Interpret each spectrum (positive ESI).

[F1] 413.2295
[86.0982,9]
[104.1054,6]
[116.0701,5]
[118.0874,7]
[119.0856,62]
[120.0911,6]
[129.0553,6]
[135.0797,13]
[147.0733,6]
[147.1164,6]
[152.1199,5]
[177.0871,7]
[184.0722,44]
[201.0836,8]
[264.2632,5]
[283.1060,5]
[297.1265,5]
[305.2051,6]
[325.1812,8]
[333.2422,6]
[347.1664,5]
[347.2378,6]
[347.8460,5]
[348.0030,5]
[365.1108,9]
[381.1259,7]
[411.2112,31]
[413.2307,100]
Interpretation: Low-mass fragments fit 147.1164 C11H15+, 129.0553 C6H9O3+, 119.0856 C9H11+, 116.0701 C5H10NO2+. It comes off at 7.0 min.

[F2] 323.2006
[81.0707,10] C6H9+
[93.0700,3]
[105.0688,6]
[107.0505,8]
[116.0630,5]
[117.0698,17] C9H9+
[118.0715,4]
[119.0849,4] C9H11+
[131.0859,100] C10H11+ (C12H16O2 lost)
[132.0890,8]
[145.0999,9]
[163.0759,17] C10H11O2+ (C12H16 lost)
[164.0784,3]
[173.1326,76] C13H17+ (C9H10O2 lost)
[174.1388,7]
[197.1338,5]
[206.1082,4]
[277.2025,7]
[278.1977,4]
[291.1929,4]
[321.2043,5]
[321.2399,4]
[323.2035,29] C22H27O2+ (precursor)
Interpretation: Best ion formula, uncertain: C22H27O2+. This scan alone may not settle the call. It comes off at 7.3 min.

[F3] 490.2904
[86.0969,6] C5H12N+
[104.1064,54] C5H14NO+
[105.1113,7]
[118.9239,3]
[125.0004,4]
[139.0683,3]
[146.9828,13]
[154.9403,3]
[180.9563,2]
[184.0731,18]
[285.1946,2]
[285.2392,12]
[286.2491,4]
[338.1305,2]
[431.2169,63] C19H37NaO7P+ (C3H9N lost)
[432.2201,10]
[433.2328,4] C19H39NaO7P+ (C3H7N lost)
[450.3065,3]
[458.2414,2]
[474.3125,2]
[475.2059,2]
[487.1945,2]
[487.2837,35]
[487.3307,6]
[487.7871,18]
[488.2838,10]
[488.3485,5]
[490.2902,100] C22H46NNaO7P+ (precursor)
Interpretation: Tentatively the lipid LPC 14:0 (C22H46NO7P, [M+Na]+). It comes off at 7.0 min.

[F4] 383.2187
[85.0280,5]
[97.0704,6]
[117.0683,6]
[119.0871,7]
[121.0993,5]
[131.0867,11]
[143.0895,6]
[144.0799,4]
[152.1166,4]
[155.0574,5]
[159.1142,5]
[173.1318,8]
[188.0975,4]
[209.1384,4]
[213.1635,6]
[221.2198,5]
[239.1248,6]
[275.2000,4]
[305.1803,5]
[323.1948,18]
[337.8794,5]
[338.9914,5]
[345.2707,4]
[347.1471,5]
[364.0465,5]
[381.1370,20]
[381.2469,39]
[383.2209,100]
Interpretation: Ion formula C22H32NaO4+; adduct and structure open. This scan alone may not settle the call. It comes off at 7.3 min.

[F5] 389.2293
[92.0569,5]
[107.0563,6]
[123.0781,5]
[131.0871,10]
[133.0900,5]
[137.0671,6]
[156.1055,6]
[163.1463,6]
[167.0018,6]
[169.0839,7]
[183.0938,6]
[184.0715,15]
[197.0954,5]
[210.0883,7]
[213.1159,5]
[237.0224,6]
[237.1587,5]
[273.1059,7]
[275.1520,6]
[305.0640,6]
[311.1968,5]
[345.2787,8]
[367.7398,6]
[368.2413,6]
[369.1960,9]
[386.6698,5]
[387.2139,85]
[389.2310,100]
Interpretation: Best ion formula, uncertain: C21H34NaO5+. This scan alone may not settle the call. It comes off at 7.0 min.

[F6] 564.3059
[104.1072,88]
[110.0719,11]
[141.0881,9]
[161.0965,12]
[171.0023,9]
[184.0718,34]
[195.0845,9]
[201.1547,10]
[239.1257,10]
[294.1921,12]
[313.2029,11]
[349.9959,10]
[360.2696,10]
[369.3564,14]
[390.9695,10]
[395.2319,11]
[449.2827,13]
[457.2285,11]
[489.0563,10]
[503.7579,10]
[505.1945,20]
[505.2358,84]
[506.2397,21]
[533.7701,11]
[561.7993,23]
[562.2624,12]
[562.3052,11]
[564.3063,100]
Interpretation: Tentatively the lipid LPC 20:5 (C28H48NO7P, [M+Na]+). It comes off at 7.2 min.

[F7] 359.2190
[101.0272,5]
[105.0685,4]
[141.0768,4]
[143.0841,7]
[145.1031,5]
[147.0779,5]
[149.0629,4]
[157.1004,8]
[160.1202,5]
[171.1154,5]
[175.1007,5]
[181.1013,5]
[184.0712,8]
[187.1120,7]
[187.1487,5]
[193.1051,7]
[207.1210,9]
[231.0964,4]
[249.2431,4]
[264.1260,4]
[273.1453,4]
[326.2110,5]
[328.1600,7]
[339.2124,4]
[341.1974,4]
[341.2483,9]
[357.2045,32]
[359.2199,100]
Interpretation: Best ion formula, uncertain: C20H32NaO4+. It comes off at 7.3 min.

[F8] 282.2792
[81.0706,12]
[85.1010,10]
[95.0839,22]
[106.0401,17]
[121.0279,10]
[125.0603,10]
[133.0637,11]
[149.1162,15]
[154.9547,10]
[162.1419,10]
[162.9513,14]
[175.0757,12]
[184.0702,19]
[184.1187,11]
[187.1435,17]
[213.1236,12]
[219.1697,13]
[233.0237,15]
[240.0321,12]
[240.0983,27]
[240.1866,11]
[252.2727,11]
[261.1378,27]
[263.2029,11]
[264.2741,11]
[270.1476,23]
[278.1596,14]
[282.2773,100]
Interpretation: Low-mass fragments fit 85.1010 C6H13+. It comes off at 7.2 min.

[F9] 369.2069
[81.0707,3]
[85.0274,9]
[117.0709,12]
[119.0854,3]
[131.0854,30] C10H11+
[132.0894,7]
[133.0656,3]
[145.0992,4]
[163.0759,11] C10H11O2+
[173.1324,30] C13H17+ (C10H12O4 lost)
[174.1384,4]
[277.1974,4]
[323.2008,100] C22H27O2+ (CH2O2 lost)
[324.2047,18]
[367.2516,5]
Interpretation: C23H29O4+; most likely C23H28O4 as [M+H]+. No structure assigned. It comes off at 7.3 min.
Structure candidates for C23H28O4 [M+H]+, most likely first: CC(C(=O)O)c1ccc(CCCCCc2ccc(C(C)C(=O)O)cc2)cc1, p=0.12 | 2-[4-[7-[4-(carboxymethyl)phenyl]heptyl]phenyl]acetic acid, O=C(O)Cc1ccc(CCCCCCCc2ccc(CC(=O)O)cc2)cc1, p=0.06 | other, p=0.82

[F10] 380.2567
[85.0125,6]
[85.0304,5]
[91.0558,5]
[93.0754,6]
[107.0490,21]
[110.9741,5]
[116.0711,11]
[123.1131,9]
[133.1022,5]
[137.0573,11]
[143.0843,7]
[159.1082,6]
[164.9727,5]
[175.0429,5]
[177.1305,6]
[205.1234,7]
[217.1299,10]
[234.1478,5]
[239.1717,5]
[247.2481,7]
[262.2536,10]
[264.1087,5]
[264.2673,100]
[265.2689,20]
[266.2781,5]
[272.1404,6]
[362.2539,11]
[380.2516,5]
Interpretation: Ion formula C18H39NO5P+; adduct and structure open. It comes off at 7.0 min.

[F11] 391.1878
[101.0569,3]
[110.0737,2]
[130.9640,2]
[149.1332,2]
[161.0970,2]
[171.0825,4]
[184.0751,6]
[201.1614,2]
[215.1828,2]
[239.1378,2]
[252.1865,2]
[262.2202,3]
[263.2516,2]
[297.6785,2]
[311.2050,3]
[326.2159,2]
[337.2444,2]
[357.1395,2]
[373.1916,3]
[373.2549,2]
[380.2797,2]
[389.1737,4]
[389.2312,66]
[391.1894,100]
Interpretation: Ion formula C23H28NaO4+; adduct and structure open. This ion alone may not settle the call. It comes off at 7.3 min.

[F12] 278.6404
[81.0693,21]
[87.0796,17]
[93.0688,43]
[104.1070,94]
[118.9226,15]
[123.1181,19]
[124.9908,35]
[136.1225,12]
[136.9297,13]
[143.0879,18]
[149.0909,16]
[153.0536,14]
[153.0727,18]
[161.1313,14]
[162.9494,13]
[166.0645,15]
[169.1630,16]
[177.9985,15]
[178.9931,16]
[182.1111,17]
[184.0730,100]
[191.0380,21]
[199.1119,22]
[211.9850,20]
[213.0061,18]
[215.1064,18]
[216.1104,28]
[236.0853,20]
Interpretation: Not annotated. It comes off at 7.1 min.

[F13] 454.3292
[86.0982,7]
[104.1070,54] C5H14NO+
[105.1079,2]
[124.9993,9] C2H6O4P+
[184.0194,2]
[184.0742,21]
[271.2643,2]
[311.2568,5] C19H35O3+ (C3H14NO3P lost)
[434.2758,2]
[452.2770,3]
[452.3088,3]
[454.3308,100] C22H49NO6P+ (precursor)
Interpretation: Tentatively the lipid LPC O-14:0 (C22H48NO6P, [M+H]+). It comes off at 7.2 min.

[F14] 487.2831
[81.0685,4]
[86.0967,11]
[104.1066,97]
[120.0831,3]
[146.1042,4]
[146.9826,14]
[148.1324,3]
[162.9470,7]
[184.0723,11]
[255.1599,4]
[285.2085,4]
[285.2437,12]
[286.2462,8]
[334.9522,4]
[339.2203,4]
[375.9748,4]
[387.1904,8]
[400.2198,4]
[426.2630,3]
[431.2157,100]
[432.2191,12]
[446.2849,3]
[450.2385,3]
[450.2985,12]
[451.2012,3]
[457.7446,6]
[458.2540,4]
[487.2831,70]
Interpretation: Low-mass fragments fit 104.1066 C5H14NO+, 86.0967 C5H12N+. Commonly read as 104.1066 (choline), though other structures fit. It comes off at 7.0 min.

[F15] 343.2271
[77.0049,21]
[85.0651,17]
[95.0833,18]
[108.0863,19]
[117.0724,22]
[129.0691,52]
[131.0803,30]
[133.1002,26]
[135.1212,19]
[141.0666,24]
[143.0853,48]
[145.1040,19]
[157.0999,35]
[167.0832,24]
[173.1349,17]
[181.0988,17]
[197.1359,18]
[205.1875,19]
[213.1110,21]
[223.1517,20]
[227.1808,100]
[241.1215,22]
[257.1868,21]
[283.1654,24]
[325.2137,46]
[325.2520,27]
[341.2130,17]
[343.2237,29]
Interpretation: Ion formula C22H31O3+; adduct and structure open. Some main peaks are unassigned, so the spectrum may be mixed. It comes off at 6.9 min.

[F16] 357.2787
[95.0840,5]
[105.0319,14]
[109.1009,6] C8H13+
[133.0960,5]
[135.1167,8] C10H15+
[145.1084,5]
[147.1185,12]
[148.1217,4]
[149.0600,100] C9H9O2+
[149.1322,4] C11H17+
[150.0673,4]
[153.0898,6]
[155.0839,4]
[161.1292,6]
[171.1216,4]
[173.1301,4]
[174.1302,4]
[195.1369,4]
[203.1317,7]
[215.1812,7]
[275.2009,6] C18H27O2+ (C6H10 lost)
[298.1678,5]
[315.2339,5]
[325.2201,6]
[339.2698,5]
[355.1901,4]
[355.2838,5]
[357.2807,25] C24H37O2+ (precursor)
Interpretation: Best ion formula, uncertain: C24H37O2+. It comes off at 7.1 min.

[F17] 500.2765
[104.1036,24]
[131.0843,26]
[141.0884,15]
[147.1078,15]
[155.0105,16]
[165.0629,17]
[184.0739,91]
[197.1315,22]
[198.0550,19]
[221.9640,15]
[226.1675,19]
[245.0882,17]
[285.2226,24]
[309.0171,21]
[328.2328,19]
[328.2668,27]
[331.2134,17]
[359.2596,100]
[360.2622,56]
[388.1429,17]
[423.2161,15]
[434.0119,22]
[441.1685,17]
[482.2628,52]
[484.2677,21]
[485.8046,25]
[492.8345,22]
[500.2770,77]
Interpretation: Best ion formula, uncertain: C25H43NO7P+. This scan alone may not settle the call. It comes off at 7.1 min.

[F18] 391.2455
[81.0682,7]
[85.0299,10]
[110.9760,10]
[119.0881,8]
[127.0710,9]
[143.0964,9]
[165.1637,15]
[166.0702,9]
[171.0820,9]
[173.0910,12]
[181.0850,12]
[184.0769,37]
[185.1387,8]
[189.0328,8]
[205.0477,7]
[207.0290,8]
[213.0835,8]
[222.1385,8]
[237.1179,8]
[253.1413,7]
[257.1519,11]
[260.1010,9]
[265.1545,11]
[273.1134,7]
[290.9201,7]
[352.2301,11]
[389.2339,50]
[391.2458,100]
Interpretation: Low-mass fragments fit 165.1637 C12H21+. It comes off at 6.9 min.

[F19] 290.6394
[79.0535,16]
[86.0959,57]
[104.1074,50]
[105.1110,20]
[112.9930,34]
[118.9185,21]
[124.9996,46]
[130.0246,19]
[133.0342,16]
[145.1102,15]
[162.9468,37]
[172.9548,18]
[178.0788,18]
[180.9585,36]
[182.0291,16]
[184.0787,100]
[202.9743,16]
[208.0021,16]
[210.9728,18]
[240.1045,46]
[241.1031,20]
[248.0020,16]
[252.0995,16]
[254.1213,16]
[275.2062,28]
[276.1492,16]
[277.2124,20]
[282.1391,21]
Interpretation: Low-mass fragments fit 86.0959 C5H12N+. Commonly read as 86.0959 (leucine or isoleucine immonium), though other structures fit. It comes off at 7.2 min.

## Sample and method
Organism: Homo sapiens
Acquired on: maXis 4G
Preparation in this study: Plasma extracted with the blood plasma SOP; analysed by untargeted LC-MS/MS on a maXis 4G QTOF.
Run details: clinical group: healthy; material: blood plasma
Study: Nobel twin study blood plasma
Keywords: blood, serum, twins, NAFLD, Cirrhosis
